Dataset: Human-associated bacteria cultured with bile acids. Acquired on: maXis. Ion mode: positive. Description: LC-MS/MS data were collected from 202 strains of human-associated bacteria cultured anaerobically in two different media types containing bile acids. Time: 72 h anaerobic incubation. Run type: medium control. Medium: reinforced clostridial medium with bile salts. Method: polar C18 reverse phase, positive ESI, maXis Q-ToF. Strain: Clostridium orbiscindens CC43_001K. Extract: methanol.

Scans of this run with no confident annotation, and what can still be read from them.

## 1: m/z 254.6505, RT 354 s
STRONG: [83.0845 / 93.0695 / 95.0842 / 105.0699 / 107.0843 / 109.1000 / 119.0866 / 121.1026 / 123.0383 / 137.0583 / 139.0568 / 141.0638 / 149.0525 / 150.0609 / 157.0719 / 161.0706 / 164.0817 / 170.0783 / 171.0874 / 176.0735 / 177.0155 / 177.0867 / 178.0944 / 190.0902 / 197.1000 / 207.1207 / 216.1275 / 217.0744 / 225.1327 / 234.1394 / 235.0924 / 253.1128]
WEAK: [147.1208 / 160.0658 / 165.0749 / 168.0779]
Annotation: No confident match or formula.

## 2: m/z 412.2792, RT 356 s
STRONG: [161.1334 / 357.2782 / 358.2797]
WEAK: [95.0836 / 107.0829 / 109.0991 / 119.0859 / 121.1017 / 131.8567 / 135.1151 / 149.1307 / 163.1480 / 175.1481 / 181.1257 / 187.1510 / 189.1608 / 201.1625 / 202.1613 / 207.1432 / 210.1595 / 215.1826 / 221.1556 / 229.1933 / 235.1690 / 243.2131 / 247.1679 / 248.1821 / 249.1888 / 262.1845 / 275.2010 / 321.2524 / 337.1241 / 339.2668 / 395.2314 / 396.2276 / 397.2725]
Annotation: Fragments with one fitting formula: 163.1480 C12H19+, 161.1334 C12H17+.

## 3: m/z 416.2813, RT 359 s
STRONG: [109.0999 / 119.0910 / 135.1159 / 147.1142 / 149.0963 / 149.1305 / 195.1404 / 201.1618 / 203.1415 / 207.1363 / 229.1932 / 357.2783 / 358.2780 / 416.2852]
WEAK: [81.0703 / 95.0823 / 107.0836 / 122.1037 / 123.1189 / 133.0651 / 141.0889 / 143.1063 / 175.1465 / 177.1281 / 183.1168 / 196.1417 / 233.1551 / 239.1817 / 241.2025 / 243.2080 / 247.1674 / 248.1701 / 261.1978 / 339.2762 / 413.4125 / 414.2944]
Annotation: Fragments with one fitting formula: 149.0963 C10H13O+, 135.1159 C10H15+, 81.0703 C6H9+.

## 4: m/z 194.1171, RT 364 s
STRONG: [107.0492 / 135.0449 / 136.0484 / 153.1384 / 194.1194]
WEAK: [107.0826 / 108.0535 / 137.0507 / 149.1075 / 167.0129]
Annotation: The ion is C11H16NO2+. This scan alone may not settle the call.

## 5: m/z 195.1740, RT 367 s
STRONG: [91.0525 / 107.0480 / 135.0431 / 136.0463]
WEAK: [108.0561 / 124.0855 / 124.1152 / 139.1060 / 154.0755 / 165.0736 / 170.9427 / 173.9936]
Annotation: The ion is C13H23O+. This scan alone may not settle the call. Some main peaks are unassigned, so the spectrum may be mixed.

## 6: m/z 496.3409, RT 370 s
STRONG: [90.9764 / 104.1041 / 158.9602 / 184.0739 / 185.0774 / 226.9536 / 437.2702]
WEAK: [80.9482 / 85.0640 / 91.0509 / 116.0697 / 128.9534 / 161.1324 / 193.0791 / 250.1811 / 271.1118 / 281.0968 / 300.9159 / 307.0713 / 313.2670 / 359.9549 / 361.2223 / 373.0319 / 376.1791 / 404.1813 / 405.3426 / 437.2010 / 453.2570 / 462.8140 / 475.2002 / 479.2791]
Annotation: The ion is C24H51NO7P+.

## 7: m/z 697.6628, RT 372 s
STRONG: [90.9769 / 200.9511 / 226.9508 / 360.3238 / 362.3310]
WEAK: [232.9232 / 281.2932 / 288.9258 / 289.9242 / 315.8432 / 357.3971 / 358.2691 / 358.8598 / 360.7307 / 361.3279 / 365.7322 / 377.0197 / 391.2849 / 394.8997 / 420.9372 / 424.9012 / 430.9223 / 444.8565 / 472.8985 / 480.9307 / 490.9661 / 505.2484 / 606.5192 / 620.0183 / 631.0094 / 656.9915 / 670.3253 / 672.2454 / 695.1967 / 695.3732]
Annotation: Best ion formula, uncertain: C44H86N2NaO2+. This scan alone may not settle the call.

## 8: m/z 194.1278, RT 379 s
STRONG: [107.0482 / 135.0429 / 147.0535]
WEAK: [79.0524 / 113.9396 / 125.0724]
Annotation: Ranked ion formulas (unconfirmed): C10H16N3O+ (59% of fragment height).

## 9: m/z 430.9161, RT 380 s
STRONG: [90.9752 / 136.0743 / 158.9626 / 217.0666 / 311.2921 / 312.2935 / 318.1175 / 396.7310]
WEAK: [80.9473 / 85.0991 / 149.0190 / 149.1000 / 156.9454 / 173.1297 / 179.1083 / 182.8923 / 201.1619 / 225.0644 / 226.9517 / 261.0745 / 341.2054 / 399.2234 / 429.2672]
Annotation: Reads as inorganic or metal-containing ion. This scan alone may not settle the call.

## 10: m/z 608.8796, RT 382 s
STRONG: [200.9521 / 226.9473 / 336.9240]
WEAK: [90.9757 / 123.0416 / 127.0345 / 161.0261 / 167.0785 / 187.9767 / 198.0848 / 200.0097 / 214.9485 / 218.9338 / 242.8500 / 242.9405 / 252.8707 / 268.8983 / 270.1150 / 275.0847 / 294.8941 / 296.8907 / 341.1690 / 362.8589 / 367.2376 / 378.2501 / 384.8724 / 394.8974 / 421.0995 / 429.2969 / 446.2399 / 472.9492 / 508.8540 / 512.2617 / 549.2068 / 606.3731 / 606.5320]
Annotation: Reads as inorganic or metal-containing ion. This scan alone may not settle the call.

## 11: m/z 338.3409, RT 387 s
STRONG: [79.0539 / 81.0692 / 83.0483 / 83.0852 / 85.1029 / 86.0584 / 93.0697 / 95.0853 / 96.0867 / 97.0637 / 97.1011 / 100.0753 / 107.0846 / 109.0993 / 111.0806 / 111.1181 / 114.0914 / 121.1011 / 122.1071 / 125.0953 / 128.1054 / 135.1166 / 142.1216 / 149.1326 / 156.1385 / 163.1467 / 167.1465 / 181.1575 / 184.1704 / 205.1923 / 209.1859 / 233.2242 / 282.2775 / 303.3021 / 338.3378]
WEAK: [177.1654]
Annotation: Main product ions: 121.1011 C9H13+, 97.1011 C7H13+, 93.0697 C7H9+, 83.0852 C6H11+. Likely formula C22H43NO ([M+H]+, ion C22H44NO+). Likely class: Fatty Acyls.

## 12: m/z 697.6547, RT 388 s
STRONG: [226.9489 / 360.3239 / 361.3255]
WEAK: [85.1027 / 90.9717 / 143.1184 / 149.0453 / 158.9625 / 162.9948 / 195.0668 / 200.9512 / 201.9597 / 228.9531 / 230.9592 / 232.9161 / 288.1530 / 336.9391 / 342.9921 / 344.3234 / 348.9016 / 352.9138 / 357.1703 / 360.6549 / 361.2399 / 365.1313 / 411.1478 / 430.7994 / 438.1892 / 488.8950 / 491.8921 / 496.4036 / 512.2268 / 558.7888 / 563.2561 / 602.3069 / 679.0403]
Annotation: Best ion formula, uncertain: C44H86N2NaO2+. This scan alone may not settle the call.

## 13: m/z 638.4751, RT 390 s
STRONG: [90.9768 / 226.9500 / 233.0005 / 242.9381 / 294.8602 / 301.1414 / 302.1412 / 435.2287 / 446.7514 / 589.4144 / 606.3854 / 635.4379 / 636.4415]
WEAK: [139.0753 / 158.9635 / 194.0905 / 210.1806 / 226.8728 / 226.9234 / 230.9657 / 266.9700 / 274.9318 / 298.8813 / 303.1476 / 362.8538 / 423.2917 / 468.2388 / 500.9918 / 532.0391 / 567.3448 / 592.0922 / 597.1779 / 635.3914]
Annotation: Best ion formula, uncertain: C33H69NO8P+. This scan alone may not settle the call. Some main peaks are unassigned, so the spectrum may be mixed.

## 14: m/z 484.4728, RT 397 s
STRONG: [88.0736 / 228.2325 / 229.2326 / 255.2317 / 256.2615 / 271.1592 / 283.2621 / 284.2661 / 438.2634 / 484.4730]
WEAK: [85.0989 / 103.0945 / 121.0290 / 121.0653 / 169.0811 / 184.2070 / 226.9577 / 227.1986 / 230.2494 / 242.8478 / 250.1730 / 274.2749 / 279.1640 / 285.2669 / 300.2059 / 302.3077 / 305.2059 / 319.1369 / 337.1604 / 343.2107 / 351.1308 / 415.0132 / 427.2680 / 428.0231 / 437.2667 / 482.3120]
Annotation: The ion is C30H62NO3+. This scan alone may not settle the call.

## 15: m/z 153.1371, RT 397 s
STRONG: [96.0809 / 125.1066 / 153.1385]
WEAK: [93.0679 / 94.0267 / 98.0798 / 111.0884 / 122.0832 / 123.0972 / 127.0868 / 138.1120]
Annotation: Mass differences fit C2H4 to 125.1066. Fragments with one fitting formula: 125.1066 C7H13N2+, 96.0809 C6H10N+.
